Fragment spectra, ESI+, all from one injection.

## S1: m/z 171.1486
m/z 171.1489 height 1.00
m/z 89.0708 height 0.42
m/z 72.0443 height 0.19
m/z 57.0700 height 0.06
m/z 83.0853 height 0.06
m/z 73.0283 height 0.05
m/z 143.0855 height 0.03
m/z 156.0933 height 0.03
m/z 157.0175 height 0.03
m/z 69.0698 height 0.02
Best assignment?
[M+H]+ of C9H18N2O; a weak lead is 3-Cyclohexyl-1,1-dimethylurea, CN(C)C(=O)NC1CCCCC1 or something close to it. Confidence 0.58. Observed at 1120 s.
Chance of each structure for C9H18N2O [M+H]+: 3-Cyclohexyl-1,1-dimethylurea, CN(C)C(=O)NC1CCCCC1 0.25; none of these 0.75
Peaks: m/z 57.0700 C4H9+; m/z 69.0698 C5H9+; m/z 72.0443 C3H6NO+; m/z 83.0853 C6H11+; m/z 89.0708 C3H9N2O+; m/z 171.1489 C9H19N2O+ precursor

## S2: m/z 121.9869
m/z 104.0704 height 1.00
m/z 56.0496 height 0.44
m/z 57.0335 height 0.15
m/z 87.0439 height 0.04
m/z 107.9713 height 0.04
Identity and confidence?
Likely inorganic or metal-containing ion. A better scan would help confirm this. Confidence 0.78. Observed at 1123 s.

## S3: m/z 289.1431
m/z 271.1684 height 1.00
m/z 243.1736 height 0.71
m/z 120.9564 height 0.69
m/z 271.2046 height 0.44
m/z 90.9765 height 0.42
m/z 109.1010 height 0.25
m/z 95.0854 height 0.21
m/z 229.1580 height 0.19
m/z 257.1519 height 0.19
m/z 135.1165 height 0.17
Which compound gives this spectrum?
Ion formula probably C17H21O4+. This spectrum alone may not be enough to confirm it. Observed at 1123 s.

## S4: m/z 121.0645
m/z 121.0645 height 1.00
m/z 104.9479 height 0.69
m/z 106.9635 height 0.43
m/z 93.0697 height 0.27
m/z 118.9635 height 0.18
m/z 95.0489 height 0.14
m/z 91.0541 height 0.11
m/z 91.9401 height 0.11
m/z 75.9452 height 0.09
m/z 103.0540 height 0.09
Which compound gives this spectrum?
Ion formula probably C8H9O+. Observed at 1124 s.

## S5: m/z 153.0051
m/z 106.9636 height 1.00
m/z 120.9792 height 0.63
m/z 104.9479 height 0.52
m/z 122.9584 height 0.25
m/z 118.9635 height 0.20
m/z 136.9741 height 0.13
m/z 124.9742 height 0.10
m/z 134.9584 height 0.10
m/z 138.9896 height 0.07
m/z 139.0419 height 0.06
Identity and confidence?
Likely inorganic or metal-containing ion. Confidence 0.80. Observed at 1125 s.

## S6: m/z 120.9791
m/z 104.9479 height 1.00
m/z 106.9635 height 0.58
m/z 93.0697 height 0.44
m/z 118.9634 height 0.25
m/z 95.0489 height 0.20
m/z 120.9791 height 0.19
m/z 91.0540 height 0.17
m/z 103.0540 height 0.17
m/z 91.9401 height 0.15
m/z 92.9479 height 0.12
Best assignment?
Likely inorganic or metal-containing ion. Confidence 0.80. Observed at 1125 s.

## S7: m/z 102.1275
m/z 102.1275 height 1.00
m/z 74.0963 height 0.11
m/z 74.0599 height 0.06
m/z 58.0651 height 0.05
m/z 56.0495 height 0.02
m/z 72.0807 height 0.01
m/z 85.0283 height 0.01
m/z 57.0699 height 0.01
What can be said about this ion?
Tentatively Triethylamine, CCN(CC)CC (C6H15N, [M+H]+). Likely class: Organonitrogen compounds. Confidence 0.55. Observed at 1127 s.
Chance of each structure for C6H15N [M+H]+: Triethylamine, CCN(CC)CC 0.55; none of these 0.45
Peaks: m/z 57.0699 C4H9+; m/z 58.0651 C3H8N+; m/z 72.0807 C4H10N+; m/z 74.0963 C4H12N+; m/z 102.1275 C6H16N+ precursor

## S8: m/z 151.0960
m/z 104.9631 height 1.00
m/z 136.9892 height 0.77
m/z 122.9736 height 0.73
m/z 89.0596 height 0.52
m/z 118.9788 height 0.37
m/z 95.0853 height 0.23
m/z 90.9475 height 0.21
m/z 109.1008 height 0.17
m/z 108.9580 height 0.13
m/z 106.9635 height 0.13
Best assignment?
Likely formula C6H14O4 ([M+H]+, ion C6H15O4+). Much of the strong signal is not assigned to this ion. Observed at 1128 s.

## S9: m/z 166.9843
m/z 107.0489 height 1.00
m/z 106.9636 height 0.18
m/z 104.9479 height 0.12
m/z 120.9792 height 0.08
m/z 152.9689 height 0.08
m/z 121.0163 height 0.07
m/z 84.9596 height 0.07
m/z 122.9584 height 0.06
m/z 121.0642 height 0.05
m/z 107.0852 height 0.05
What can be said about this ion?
Reads as nickel adduct ion (NiC3H9O4+). Confidence 0.57. Observed at 1130 s.

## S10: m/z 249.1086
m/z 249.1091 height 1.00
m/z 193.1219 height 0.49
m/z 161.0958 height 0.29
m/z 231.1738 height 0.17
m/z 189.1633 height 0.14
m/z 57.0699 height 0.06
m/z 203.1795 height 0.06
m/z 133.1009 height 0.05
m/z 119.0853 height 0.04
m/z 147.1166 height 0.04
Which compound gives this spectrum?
Fragments with one fitting formula: 147.1166 C11H15+, 133.1009 C10H13+, 119.0853 C9H11+, 57.0699 C4H9+. Observed at 1131 s.

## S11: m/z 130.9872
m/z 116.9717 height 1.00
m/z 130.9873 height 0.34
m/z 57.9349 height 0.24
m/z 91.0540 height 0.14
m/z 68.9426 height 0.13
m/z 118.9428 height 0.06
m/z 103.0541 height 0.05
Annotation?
Likely inorganic or metal-containing ion. Confidence 0.80. Observed at 1131 s.

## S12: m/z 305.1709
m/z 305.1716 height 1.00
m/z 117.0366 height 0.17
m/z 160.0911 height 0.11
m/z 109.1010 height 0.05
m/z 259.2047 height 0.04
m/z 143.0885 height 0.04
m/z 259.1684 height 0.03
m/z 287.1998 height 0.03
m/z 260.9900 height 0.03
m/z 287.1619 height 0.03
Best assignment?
Ion formula probably C16H26NaO4+. Observed at 1131 s.

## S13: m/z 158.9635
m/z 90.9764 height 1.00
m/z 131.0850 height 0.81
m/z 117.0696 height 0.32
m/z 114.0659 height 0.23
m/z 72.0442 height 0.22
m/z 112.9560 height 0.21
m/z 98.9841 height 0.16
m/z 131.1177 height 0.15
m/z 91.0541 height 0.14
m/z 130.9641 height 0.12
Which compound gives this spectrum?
Likely inorganic or metal-containing ion. A better scan would help confirm this. Confidence 0.78. Observed at 1132 s.

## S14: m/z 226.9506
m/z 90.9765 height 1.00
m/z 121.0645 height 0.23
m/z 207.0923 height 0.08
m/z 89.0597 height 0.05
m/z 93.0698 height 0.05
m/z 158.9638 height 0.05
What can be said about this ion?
Reads as salt cluster ion (C3HO4F3Na3+). Confidence 0.97. Observed at 1133 s.

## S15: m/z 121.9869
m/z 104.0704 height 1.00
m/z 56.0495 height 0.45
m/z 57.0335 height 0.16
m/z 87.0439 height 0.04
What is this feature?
Likely inorganic or metal-containing ion. A better scan would help confirm this. Confidence 0.78. Observed at 1134 s.

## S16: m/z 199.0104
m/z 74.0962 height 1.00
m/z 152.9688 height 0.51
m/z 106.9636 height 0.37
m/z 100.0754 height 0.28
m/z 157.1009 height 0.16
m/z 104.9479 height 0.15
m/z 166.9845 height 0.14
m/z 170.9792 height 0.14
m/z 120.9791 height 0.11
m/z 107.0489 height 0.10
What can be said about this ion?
Reads as nickel adduct ion (NiC4H13O5+). Confidence 0.73. Observed at 1135 s.

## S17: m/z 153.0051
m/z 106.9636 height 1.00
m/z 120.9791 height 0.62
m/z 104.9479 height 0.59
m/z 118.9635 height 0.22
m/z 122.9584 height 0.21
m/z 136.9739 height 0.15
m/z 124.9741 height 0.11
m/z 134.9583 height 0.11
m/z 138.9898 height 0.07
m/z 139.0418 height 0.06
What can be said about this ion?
Likely inorganic or metal-containing ion. Confidence 0.80. Observed at 1135 s.

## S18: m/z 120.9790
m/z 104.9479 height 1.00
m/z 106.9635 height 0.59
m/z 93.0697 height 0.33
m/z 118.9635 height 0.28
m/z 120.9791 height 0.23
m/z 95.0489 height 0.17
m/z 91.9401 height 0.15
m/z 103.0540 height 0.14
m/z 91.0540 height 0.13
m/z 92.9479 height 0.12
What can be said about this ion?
Likely inorganic or metal-containing ion. Confidence 0.80. Observed at 1136 s.

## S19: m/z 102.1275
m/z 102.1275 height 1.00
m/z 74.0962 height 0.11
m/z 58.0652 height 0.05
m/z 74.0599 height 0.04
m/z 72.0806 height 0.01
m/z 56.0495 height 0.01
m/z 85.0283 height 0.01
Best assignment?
[M+H]+ of C6H15N, probably Triethylamine, CCN(CC)CC. Confidence 0.76. Observed at 1137 s.
Chance of each structure for C6H15N [M+H]+: Triethylamine, CCN(CC)CC 0.76; none of these 0.24
Peaks: m/z 58.0652 C3H8N+; m/z 72.0806 C4H10N+; m/z 74.0962 C4H12N+; m/z 102.1275 C6H16N+ precursor

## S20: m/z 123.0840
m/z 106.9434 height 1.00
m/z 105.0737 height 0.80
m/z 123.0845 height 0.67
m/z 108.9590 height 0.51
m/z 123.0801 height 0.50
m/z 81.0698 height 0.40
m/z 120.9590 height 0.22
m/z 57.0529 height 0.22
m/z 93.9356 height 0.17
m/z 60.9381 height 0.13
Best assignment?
Likely inorganic or metal-containing ion. A better scan would help confirm this. Confidence 0.78. Observed at 1140 s.

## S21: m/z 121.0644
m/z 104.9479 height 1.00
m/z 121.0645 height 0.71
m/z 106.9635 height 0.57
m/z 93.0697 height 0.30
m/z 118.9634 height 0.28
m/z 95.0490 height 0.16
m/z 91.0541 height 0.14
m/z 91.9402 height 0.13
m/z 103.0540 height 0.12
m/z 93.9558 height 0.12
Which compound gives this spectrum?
Ion formula probably C8H9O+. Much of the strong signal is not assigned to this ion. Observed at 1141 s.

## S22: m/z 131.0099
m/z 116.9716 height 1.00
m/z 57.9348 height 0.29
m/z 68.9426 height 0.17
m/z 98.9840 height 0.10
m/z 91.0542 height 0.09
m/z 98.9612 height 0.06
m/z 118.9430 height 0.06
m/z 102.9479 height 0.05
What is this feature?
Likely inorganic or metal-containing ion. Confidence 0.80. Observed at 1142 s.

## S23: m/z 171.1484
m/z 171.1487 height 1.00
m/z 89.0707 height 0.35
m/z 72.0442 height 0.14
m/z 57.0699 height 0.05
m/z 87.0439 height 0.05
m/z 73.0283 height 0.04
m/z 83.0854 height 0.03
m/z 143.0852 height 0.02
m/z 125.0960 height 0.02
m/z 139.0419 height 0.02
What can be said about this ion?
[M+H]+ of C9H18N2O; a weak lead is 3-Cyclohexyl-1,1-dimethylurea, CN(C)C(=O)NC1CCCCC1 or something close to it. Confidence 0.57. Observed at 1142 s.
Chance of each structure for C9H18N2O [M+H]+: 3-Cyclohexyl-1,1-dimethylurea, CN(C)C(=O)NC1CCCCC1 0.25; none of these 0.75
Peaks: m/z 57.0699 C4H9+; m/z 72.0442 C3H6NO+; m/z 83.0854 C6H11+; m/z 89.0707 C3H9N2O+; m/z 125.0960 C8H13O+; m/z 171.1487 C9H19N2O+ precursor

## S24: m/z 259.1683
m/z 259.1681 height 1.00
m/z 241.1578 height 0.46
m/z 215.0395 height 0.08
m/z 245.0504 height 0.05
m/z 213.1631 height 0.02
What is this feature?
Ion formula probably C17H23O2+. Confidence 0.73. Observed at 1144 s.
Peaks: m/z 213.1631 C16H21+; m/z 241.1578 C17H21O+; m/z 259.1681 C17H23O2+ precursor

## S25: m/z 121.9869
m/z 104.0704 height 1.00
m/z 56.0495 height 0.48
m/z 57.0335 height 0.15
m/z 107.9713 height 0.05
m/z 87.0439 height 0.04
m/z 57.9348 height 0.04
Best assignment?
Likely inorganic or metal-containing ion. A better scan would help confirm this. Confidence 0.78. Observed at 1145 s.

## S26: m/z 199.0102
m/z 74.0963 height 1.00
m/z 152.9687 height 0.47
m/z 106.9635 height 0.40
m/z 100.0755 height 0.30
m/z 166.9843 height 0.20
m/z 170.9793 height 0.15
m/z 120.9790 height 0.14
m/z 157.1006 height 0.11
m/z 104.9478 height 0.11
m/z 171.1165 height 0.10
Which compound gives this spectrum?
Reads as nickel adduct ion (NiC4H13O5+). Confidence 0.73. Observed at 1145 s.

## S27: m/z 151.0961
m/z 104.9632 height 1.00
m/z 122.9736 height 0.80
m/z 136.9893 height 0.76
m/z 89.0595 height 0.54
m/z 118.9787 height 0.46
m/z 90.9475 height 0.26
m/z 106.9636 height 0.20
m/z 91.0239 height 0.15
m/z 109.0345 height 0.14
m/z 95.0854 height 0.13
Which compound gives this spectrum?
Likely formula C6H14O4 ([M+H]+, ion C6H15O4+). Much of the strong signal is not assigned to this ion. Observed at 1150 s.

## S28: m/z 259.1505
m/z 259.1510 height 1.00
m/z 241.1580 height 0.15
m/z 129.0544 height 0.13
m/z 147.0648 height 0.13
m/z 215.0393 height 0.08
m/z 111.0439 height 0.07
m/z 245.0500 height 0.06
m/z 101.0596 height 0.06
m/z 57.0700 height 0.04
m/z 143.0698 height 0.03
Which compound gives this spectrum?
Fragments with one fitting formula: 57.0700 C4H9+. Observed at 1151 s.

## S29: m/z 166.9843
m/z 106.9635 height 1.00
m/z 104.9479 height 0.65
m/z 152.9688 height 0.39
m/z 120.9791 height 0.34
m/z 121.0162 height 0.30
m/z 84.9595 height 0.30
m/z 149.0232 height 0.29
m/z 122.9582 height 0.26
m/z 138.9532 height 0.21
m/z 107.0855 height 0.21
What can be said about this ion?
Likely inorganic or metal-containing ion. Confidence 0.80. Observed at 1152 s.

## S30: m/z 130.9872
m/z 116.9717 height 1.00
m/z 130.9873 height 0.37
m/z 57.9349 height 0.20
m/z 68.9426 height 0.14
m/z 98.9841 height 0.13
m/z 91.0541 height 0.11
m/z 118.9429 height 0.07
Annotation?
Likely inorganic or metal-containing ion. Confidence 0.80. Observed at 1153 s.

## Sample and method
Mass spectrometer: Q Exactive HF
Preparation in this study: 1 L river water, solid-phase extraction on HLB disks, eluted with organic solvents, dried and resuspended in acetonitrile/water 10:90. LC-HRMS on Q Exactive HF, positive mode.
Material: river surface water
Method: LC-HRMS Q Exactive HF, positive mode
Setting: river, Luxembourg monitoring
Extract: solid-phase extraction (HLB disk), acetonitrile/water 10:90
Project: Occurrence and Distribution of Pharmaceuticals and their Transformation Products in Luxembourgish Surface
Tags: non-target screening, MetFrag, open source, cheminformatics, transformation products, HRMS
